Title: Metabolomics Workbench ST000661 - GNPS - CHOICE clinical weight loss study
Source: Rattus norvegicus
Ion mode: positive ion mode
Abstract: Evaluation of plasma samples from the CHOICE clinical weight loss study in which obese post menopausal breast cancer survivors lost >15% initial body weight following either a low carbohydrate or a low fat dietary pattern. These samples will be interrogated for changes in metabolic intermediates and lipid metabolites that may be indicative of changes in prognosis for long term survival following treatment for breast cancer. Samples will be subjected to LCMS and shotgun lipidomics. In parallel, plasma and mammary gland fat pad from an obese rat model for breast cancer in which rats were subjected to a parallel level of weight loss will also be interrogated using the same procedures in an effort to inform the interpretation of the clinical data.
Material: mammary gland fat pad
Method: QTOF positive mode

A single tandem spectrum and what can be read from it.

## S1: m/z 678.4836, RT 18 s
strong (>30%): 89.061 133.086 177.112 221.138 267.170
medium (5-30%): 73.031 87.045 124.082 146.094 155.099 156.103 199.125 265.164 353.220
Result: By mass alone: 156.103 C8H14NO2+, 87.045 C4H7O2+.
